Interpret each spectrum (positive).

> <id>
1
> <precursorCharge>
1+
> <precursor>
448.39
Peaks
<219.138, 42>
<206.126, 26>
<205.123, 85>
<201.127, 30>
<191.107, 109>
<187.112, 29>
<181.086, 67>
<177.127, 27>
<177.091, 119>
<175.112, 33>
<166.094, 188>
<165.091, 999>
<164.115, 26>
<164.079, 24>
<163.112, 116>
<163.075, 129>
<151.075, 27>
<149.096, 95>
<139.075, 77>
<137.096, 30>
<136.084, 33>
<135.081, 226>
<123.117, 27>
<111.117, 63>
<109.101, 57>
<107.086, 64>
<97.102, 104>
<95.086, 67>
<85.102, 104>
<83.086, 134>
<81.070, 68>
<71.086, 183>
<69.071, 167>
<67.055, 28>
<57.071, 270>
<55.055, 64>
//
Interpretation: By mass alone: 111.117 C8H15+, 109.101 C8H13+, 107.086 C8H11+, 97.102 C7H13+, 95.086 C7H11+, 85.102 C6H13+, 83.086 C6H11+, 81.070 C6H9+, 71.086 C5H11+, 69.071 C5H9+, 57.071 C4H9+, 55.055 C4H7+. tR 575 s.

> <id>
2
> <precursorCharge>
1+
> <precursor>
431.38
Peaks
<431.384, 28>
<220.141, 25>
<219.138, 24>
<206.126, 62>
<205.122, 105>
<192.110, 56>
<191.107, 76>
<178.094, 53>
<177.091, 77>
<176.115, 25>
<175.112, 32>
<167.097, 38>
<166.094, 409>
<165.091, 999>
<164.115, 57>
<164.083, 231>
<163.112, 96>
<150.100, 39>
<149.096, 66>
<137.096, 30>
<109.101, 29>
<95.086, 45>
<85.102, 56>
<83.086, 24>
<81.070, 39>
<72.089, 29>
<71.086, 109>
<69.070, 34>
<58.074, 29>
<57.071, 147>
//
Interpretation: By mass alone: 85.102 C6H13+, 71.086 C5H11+, 57.071 C4H9+. tR 575 s.

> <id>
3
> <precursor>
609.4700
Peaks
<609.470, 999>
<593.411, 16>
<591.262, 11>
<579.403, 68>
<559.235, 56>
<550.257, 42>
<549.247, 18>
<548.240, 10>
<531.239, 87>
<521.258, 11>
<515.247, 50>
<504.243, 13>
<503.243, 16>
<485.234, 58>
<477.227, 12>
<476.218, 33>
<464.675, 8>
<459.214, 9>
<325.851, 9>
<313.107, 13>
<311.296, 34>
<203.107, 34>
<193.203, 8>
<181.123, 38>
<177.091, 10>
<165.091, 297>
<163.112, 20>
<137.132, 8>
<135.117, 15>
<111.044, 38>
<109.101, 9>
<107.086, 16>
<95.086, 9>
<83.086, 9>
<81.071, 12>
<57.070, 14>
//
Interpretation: By mass alone: 107.086 C8H11+. tR 575 s.

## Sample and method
Species: Euphorbiaceae
Acquired on: Q-Exactive Plus
Preparation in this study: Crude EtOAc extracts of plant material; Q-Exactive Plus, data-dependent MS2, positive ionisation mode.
This injection: material: plant crude extract; extract: ethyl acetate; setting: New Caledonia; method: Q-Exactive Plus, ddMS2, positive mode
Data set: New Caledonian Euphorbiaceae part1
Repository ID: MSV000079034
